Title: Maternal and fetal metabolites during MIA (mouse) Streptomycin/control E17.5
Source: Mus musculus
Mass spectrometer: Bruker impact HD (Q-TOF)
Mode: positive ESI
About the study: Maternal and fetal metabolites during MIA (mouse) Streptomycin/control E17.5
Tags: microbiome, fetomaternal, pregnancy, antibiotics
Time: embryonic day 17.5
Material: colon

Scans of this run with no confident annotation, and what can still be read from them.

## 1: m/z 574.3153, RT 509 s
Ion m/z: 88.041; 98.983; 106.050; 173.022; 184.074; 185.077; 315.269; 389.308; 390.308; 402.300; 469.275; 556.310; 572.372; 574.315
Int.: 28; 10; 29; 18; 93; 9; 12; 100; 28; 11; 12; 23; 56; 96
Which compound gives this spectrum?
A weak lead: LPS 22:4, C28H48NO9P, [M+H]+.
Peak assignments: 106.050 = C3H8NO3+; 173.022 = C3H10O6P+; 184.074 = C5H15NO4P+; 315.269 = C22H35O+; 389.308 = C25H41O3+; 469.275 = C25H42O6P+; 574.315 = C28H49NO9P+ precursor

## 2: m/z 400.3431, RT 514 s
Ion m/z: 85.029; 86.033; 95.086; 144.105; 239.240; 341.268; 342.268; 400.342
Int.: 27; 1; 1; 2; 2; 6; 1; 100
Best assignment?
The ion is C23H46NO4+. Likely class: Fatty Acyls. This scan alone may not settle the call.
Peak assignments: 85.029 = C4H5O2+; 400.342 = C23H46NO4+ precursor

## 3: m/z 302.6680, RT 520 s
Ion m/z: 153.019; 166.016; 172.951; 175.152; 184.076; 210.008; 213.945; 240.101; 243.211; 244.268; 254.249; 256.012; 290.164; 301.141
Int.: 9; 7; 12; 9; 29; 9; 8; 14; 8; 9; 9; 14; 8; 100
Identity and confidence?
No annotation.

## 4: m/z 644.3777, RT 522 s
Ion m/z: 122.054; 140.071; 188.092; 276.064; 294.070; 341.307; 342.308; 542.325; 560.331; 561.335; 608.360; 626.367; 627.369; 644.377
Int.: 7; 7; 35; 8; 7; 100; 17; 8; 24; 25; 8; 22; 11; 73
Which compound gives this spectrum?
Precursor loses H2O to 626.367. Small ions: 140.071 C7H10NO2+.

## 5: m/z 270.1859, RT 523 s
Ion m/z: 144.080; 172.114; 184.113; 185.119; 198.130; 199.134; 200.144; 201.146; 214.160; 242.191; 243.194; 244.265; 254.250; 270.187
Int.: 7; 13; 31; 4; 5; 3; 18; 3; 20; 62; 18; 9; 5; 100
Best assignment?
Ion C18H24NO+, likely [M+H]+ of C18H23NO; structure open.
Peak assignments: 184.113 = C13H14N+ loss of C5H10O; 200.144 = C14H18N+ loss of C4H6O; 214.160 = C15H20N+ loss of C3H4O; 242.191 = C17H24N+ loss of CO; 270.187 = C18H24NO+ precursor

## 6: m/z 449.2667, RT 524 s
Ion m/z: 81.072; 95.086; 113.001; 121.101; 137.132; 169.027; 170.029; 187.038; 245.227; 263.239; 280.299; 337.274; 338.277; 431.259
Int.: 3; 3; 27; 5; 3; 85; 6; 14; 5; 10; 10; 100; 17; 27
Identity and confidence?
Tentatively CCCCCC=CCC=CCCCCCCCC(=O)OCC(O)COP(=O)(O)OC or a related isomer (C22H41O7P, [M+H]+). Likely class: Glycerophospholipids.
Peak assignments: 113.001 = CH6O4P+; 121.101 = C9H13+; 169.027 = C4H10O5P+; 187.038 = C4H12O6P+; 245.227 = C18H29+; 263.239 = C18H31O+; 337.274 = C21H37O3+; 431.259 = C22H40O6P+ loss of H2O
Candidates for C22H41O7P [M+H]+, with the chance of each: CCCCCC=CCC=CCCCCCCCC(=O)OCC(O)COP(=O)(O)OC (34%); CCCCCC=CCC=CCCCCCCCC(=O)OC(CO)COP(=O)(O)OC (in silico) (4%); other (62%)

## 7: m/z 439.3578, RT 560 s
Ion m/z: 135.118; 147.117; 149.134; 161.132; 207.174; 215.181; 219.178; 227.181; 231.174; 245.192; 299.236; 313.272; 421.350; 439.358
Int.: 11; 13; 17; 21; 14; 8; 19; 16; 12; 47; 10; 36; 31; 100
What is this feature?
The ion is C30H47O2+.

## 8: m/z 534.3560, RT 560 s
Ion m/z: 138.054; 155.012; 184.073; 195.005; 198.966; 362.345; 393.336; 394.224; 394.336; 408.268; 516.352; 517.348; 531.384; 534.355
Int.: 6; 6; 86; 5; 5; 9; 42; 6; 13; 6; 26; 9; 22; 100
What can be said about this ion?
Best ion formula, uncertain: C27H53NO7P+.

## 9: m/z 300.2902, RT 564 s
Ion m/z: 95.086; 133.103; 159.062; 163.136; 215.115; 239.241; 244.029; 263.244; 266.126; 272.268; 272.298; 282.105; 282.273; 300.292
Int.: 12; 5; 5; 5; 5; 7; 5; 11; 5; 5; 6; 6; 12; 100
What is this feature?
Best ion formula, uncertain: C18H38NO2+.

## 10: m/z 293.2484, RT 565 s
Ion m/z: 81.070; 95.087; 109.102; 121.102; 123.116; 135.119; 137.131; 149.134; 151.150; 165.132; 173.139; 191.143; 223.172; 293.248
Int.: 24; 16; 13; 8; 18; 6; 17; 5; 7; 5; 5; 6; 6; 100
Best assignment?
The ion is C19H33O2+.

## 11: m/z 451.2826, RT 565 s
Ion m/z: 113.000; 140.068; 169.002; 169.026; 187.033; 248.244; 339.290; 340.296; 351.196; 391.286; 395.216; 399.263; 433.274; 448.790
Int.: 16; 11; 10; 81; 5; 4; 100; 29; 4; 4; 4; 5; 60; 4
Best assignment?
Best ion formula, uncertain: C22H44O7P+.
Peak assignments: 113.000 = CH6O4P+; 169.026 = C4H10O5P+; 339.290 = C21H39O3+; 351.196 = C16H32O6P+; 433.274 = C22H42O6P+ loss of H2O
Candidates for C22H43O7P [M+H]+, with the chance of each: CCCCCCCCC=CCCCCCCCC(=O)OCC(O)COP(=O)(O)OC (30%); CCCCCCCCC=CCCCCCCCC(=O)OC(CO)COP(=O)(O)OC (10%); other (60%)

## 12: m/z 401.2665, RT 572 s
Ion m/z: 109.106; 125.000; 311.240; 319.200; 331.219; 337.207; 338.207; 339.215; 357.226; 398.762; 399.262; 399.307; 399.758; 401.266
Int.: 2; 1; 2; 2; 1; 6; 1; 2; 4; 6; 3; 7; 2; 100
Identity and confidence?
Best ion formula, uncertain: C23H38NaO4+. This ion alone may not settle the call.

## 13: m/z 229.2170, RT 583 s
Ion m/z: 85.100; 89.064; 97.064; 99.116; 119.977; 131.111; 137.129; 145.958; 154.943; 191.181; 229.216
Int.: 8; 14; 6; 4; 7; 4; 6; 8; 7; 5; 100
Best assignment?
Best ion formula, uncertain: C14H29O2+.

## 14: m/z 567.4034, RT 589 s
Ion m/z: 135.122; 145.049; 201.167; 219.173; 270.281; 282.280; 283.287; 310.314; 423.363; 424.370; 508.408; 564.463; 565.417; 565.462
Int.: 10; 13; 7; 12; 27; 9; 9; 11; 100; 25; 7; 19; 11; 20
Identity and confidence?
Best ion formula, uncertain: C36H55O5+. This scan alone may not settle the call.
Peak assignments: 423.363 = C30H47O+; 424.370 = C30H48O+•

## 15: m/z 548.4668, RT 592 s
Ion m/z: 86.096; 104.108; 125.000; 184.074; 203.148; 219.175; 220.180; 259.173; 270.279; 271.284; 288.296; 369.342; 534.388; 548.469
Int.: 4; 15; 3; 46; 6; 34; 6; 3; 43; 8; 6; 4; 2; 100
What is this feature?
Tentative formulas, best first: C34H62NO4+, score 0.38. Small ions: 86.096 C5H12N+.

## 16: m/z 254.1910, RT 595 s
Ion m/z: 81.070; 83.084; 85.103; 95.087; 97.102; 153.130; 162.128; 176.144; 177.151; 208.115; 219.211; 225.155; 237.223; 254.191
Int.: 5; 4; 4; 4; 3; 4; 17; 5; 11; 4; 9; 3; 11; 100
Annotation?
Best ion formula, uncertain: C18H24N+.

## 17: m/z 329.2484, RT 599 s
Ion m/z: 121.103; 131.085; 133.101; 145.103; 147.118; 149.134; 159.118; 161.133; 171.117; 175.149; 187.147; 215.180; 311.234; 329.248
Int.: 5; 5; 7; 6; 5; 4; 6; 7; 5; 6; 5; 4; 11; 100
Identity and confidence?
The ion is C22H33O2+. Likely class: Fatty Acyls.
Peak assignments: 133.101 = C10H13+; 147.118 = C11H15+; 159.118 = C12H15+; 161.133 = C12H17+; 171.117 = C13H15+; 175.149 = C13H19+; 215.180 = C16H23+; 329.248 = C22H33O2+ precursor

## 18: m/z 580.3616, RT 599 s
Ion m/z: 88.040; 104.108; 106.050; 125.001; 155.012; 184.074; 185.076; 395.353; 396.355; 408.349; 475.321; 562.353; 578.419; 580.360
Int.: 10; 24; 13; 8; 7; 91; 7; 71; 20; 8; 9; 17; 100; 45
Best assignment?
The ion is C28H55NO9P+. Likely class: Glycerophospholipids.
Peak assignments: 88.040 = C3H6NO2+; 104.108 = C5H14NO+; 106.050 = C3H8NO3+; 125.001 = C2H6O4P+; 155.012 = C3H8O5P+; 184.074 = C5H15NO4P+; 395.353 = C25H47O3+; 408.349 = C25H46NO3+; 475.321 = C25H48O6P+; 562.353 = C28H53NO8P+ loss of H2O; 580.360 = C28H55NO9P+ precursor

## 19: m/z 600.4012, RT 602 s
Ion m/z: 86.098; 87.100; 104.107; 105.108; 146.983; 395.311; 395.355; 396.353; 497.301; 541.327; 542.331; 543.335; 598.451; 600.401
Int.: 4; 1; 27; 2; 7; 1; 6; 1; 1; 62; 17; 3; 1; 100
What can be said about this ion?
Ion C30H60NNaO7P+, likely [M+Na]+ of C30H60NO7P; structure open. Likely class: Glycerophospholipids.
Peak assignments: 86.098 = C5H12N+; 104.107 = C5H14NO+; 395.355 = C25H47O3+; 541.327 = C27H51NaO7P+ loss of C3H9N; 600.401 = C30H60NNaO7P+ precursor

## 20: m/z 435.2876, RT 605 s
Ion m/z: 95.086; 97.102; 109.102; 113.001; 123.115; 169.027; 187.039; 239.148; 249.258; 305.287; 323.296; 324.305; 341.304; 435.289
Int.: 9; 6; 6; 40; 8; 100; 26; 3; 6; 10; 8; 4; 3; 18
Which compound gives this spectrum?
Tentative formulas, best first: C27H40NaO3+, score 0.08. Small ions: 109.102 C8H13+, 97.102 C7H13+, 95.086 C7H11+.

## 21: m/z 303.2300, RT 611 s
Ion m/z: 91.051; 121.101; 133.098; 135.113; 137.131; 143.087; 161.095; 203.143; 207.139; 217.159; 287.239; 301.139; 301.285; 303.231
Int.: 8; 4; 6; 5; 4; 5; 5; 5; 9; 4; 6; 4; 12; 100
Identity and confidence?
The ion is C18H32NaO2+. This ion alone may not settle the call.

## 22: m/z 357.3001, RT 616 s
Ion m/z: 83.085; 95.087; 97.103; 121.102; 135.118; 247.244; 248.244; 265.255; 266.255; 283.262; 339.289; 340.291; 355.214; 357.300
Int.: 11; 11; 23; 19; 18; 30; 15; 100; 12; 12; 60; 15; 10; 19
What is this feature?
The ion is C21H41O4+. This scan alone may not settle the call.

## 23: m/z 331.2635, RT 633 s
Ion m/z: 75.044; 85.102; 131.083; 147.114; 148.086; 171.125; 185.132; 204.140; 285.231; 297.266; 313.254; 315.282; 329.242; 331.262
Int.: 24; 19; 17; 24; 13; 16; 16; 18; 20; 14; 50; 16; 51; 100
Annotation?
Precursor loses H2O to 313.254. Small ions: 85.102 C6H13+, 75.044 C3H7O2+.

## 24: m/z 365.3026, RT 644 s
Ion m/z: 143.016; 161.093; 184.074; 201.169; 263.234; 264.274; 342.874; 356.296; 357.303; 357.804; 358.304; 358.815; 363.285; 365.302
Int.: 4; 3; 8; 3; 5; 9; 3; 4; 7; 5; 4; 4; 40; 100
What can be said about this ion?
Small ions: 161.093 C6H13N2O3+.

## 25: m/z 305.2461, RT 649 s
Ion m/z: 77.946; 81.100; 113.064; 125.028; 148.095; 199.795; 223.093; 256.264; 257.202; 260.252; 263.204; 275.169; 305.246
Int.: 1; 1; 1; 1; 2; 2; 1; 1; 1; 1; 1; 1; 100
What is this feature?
The ion is C18H34NaO2+. This ion alone may not settle the call.

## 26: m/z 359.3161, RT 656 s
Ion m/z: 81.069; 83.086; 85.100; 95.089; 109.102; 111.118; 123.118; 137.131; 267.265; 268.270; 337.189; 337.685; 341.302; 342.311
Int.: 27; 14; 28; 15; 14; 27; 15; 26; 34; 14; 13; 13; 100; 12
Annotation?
The ion is C21H43O4+.

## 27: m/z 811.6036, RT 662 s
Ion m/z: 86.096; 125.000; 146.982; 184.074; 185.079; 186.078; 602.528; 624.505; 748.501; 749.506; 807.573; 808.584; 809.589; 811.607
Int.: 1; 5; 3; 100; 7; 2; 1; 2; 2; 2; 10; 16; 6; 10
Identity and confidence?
Probably PC 38:4, C46H84NO8P, as [M+H]+. What was isolated is the M+1 isotope of that ion.

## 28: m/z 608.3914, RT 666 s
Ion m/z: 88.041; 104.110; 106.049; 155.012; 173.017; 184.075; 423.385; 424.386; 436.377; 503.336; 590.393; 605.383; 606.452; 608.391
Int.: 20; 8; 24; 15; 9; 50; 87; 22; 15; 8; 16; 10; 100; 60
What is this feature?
The ion is C30H59NO9P+. This scan alone may not settle the call.

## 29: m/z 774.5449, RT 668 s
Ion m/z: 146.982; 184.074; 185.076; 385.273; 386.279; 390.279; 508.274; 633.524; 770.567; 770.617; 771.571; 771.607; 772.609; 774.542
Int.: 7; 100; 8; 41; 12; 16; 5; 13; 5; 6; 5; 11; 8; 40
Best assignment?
Best ion formula, uncertain: C45H77NO7P+. Likely class: Glycerophospholipids. This scan alone may not settle the call.
Peak assignments: 184.074 = C5H15NO4P+; 774.542 = C45H77NO7P+ precursor
